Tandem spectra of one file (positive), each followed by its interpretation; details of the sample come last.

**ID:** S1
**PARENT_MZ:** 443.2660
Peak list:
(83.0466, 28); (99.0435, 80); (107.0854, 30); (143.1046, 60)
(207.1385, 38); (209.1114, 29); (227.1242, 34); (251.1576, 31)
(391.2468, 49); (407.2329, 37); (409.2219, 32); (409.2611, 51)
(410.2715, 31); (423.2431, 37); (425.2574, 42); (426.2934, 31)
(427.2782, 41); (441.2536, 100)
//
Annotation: Precursor loses H2O to 425.2574. By mass alone: 107.0854 C8H11+. Formula: undetermined. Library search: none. Eluted at 4.3 min.

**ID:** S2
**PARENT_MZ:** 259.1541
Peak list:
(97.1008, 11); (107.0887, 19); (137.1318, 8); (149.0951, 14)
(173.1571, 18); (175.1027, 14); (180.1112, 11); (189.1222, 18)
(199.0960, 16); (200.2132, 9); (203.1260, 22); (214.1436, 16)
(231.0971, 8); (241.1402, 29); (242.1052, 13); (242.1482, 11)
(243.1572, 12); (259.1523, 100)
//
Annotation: Precursor loses C6H10O5 to 97.1008. By mass alone: 97.1008 C7H13+. Formula: undetermined. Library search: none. Eluted at 3.6 min.

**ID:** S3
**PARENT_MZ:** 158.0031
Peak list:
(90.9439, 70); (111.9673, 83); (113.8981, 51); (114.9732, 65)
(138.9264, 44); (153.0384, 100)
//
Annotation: Ion formula probably C2H9NO3PS+. Eluted at 0.8 min.

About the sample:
Sample origin: Homo sapiens
MS platform: maXis
Study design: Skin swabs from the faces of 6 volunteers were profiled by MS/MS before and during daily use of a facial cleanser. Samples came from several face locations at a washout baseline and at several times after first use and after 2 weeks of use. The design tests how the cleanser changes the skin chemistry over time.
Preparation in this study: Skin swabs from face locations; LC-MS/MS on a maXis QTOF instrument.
Material: facial skin swab
Time: day 1, 4 hours after first use
Treatment: Colgate facial cleanser
Title: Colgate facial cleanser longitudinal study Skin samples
